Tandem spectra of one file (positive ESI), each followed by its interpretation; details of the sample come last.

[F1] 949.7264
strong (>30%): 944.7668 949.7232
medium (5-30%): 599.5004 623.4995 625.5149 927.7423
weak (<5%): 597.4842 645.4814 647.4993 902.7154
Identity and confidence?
The ion is C61H98NaO6+. Another ion of the same compound would help confirm this. Some main peaks are unassigned, so the spectrum may be mixed. It comes off at 601 s.

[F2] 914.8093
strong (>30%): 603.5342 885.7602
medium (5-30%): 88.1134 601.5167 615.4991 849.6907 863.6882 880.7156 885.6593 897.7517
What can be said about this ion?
Ion formula probably C58H106NO6+. The selected precursor is its M+2 isotope peak. It comes off at 602 s.

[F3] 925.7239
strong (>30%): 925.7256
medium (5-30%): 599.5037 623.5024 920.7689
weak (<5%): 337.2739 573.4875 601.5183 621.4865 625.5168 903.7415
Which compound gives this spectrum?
The ion is C59H98NaO6+. It comes off at 603 s.

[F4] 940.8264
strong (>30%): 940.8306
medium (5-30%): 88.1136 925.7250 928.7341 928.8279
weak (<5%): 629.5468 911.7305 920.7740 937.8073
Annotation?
Ion formula probably C60H110NO6+. This scan alone may not settle the call. It comes off at 603 s.

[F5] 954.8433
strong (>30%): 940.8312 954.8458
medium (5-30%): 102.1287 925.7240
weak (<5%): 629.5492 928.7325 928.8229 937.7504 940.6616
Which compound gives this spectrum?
Ion formula probably C61H112NO6+. It comes off at 603 s.
Assigned peaks: 940.8312 = C60H110NO6+; 954.8458 = C61H112NO6+ (precursor)

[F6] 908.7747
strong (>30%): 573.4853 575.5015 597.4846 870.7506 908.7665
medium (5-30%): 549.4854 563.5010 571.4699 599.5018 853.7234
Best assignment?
Ion formula probably C58H102NO6+. It comes off at 611 s.
Assigned peaks: 549.4854 = C35H65O4+; 563.5010 = C36H67O4+; 571.4699 = C37H63O4+; 573.4853 = C37H65O4+; 575.5015 = C37H67O4+; 597.4846 = C39H65O4+; 599.5018 = C39H67O4+; 853.7234 = C55H97O6+; 870.7506 = C55H100NO6+; 908.7665 = C58H102NO6+ (precursor)

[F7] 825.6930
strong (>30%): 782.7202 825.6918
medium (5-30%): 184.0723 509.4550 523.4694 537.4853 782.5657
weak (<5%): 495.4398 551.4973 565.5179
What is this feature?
Ion formula probably C51H94NaO6+. Likely class: Glycerolipids. Another ion of the same compound would help confirm this. It comes off at 612 s.
Assigned peaks: 184.0723 = C9H12O4+•; 551.4973 = C33H68NaO4+; 825.6918 = C51H94NaO6+ (precursor)

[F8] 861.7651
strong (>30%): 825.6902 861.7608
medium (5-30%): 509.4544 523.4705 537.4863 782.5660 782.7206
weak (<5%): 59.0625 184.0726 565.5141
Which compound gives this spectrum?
Ion formula probably C53H101N2O6+. Another ion of the same compound would help confirm this. Some main peaks are unassigned, so the spectrum may be mixed. It comes off at 612 s.

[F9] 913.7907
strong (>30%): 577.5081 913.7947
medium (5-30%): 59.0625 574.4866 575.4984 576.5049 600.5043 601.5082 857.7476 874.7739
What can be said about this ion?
Ion formula probably C57H105N2O6+. Another ion of the same compound would help confirm this. It comes off at 615 s.
Assigned peaks: 575.4984 = C32H67N2O6+; 577.5081 = C36H67NO4+•; 601.5082 = C38H67NO4+•; 874.7739 = C54H102N2O6+•; 913.7947 = C57H105N2O6+ (precursor)

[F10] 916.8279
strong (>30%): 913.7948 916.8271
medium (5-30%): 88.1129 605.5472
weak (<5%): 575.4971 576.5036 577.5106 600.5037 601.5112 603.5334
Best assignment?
Ion formula probably C58H110NO6+. It comes off at 615 s.

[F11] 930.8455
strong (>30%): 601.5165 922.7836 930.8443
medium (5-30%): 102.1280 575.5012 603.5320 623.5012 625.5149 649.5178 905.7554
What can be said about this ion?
Ion formula probably C59H112NO6+. Some main peaks are unassigned, so the spectrum may be mixed. It comes off at 616 s.

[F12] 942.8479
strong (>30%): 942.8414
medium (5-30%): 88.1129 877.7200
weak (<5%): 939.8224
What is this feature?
Ion formula probably C60H112NO6+. It comes off at 618 s.

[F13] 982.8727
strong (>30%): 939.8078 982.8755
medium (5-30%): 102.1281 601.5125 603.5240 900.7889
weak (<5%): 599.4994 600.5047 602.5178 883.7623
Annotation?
Ion formula probably C63H116NO6+. Some main peaks are unassigned, so the spectrum may be mixed. It comes off at 621 s.

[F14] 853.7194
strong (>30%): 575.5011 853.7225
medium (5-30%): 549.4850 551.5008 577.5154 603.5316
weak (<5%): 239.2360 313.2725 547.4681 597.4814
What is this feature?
Ion formula probably C53H98NaO6+. Likely class: Glycerolipids. It comes off at 624 s.

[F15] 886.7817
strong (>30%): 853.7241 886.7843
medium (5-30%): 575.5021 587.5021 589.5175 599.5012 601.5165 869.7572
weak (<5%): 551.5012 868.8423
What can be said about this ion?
The ion is C56H104NO6+. It comes off at 625 s.

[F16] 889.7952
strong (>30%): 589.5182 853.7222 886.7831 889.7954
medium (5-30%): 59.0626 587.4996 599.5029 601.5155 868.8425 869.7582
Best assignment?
Ion formula probably C55H105N2O6+. Another ion of the same compound would help confirm this. Some main peaks are unassigned, so the spectrum may be mixed. It comes off at 625 s.

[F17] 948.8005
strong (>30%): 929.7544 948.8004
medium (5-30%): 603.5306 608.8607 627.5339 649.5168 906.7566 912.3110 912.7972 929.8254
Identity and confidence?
The ion is C61H106NO6+. Some main peaks are unassigned, so the spectrum may be mixed. It comes off at 626 s.

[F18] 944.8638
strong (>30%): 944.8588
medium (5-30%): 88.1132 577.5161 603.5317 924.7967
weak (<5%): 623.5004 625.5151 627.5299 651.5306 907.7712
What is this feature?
The ion is C60H114NO6+. It comes off at 628 s.

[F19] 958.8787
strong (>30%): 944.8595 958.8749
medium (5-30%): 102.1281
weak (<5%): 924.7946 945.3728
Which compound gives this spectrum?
Ion formula probably C61H116NO6+. It comes off at 629 s.
Assigned peaks: 944.8595 = C60H114NO6+; 958.8749 = C61H116NO6+ (precursor)

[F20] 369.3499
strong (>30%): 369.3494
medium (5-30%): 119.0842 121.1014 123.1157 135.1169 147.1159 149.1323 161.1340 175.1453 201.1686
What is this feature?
Ion formula probably C27H45+. This scan alone may not settle the call. It comes off at 629 s.

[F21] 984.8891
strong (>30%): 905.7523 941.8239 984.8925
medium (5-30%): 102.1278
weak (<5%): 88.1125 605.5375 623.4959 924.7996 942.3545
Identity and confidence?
Ion formula probably C63H118NO6+. This scan alone may not settle the call. Some main peaks are unassigned, so the spectrum may be mixed. It comes off at 634 s.

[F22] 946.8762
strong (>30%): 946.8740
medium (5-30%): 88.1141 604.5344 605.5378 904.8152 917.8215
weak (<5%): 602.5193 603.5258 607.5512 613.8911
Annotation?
Ion formula probably C60H116NO6+. It comes off at 641 s.

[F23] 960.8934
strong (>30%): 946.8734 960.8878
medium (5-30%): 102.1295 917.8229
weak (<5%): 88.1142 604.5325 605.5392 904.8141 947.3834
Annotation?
Ion formula probably C61H118NO6+. It comes off at 641 s.
Assigned peaks: 946.8734 = C60H116NO6+; 960.8878 = C61H118NO6+ (precursor)

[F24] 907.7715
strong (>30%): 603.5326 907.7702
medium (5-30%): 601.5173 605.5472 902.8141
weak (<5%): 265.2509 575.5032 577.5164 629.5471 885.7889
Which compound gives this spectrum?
Ion formula probably C57H104NaO6+. Likely class: Glycerolipids. It comes off at 644 s.

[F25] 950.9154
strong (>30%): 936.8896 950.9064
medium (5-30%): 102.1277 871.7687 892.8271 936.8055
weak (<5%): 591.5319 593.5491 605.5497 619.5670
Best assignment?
Ion formula probably C60H120NO6+. It comes off at 659 s.
Assigned peaks: 892.8271 = C56H110NO6+; 936.8896 = C59H118NO6+; 950.9064 = C60H120NO6+ (precursor)

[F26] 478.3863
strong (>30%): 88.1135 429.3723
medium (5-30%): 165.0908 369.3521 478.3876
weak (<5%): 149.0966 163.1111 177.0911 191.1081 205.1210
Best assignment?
Ion formula probably C29H52NO4+. It comes off at 663 s.

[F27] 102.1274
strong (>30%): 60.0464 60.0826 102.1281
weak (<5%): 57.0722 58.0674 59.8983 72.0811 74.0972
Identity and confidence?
Ion formula probably C6H16N+. May be an in-source fragment. It comes off at 665 s.

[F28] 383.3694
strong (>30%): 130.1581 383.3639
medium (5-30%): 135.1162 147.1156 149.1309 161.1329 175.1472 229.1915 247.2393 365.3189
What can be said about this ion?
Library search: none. Formula: undetermined. Small ions: 161.1329 C12H17+, 135.1162 C10H15+, 130.1581 C8H20N+. It comes off at 671 s.

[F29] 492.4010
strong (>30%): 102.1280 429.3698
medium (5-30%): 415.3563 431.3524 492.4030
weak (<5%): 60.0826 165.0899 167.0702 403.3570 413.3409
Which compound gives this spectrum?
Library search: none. Tentative formulas, best first: C30H54NO4+ (95% of fragment height). Small ions: 102.1280 C6H16N+. It comes off at 674 s.

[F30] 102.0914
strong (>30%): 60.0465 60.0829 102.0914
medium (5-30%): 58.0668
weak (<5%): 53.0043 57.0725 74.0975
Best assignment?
Ion formula probably C5H12NO+. It comes off at 676 s.

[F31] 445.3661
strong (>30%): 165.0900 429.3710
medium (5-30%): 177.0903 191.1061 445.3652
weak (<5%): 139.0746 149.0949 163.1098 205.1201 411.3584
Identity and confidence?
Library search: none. Tentative formulas, best first: C27H50NaO3+ (97% of fragment height). It comes off at 683 s.

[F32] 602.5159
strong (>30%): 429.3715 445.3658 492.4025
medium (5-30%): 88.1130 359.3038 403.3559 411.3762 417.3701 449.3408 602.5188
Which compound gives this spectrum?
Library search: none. Tentative formulas, best first: C38H68NO4+ (71% of fragment height). If C38H68NO4+: fragment formulas: 492.4025 C30H54NO4+, 445.3658 C29H49O3+, 429.3715 C29H49O2+, 417.3701 C28H49O2+, 403.3559 C27H47O2+. It comes off at 684 s.

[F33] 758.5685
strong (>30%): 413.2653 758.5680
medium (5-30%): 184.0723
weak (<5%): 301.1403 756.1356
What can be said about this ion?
Ion formula probably C42H81NO8P+. It comes off at 687 s.
Assigned peaks: 184.0723 = C5H15NO4P+; 301.1403 = C11H26O7P+; 758.5680 = C42H81NO8P+ (precursor)

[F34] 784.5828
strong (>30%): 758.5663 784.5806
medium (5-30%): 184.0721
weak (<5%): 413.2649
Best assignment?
Likely the lipid PC 36:3 (C44H82NO8P, [M+H]+). It comes off at 687 s.
Assigned peaks: 184.0721 = C5H15NO4P+; 413.2649 = C19H42O7P+; 758.5663 = C42H81NO8P+; 784.5806 = C44H83NO8P+ (precursor)

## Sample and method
Run type: pooled QC
Title: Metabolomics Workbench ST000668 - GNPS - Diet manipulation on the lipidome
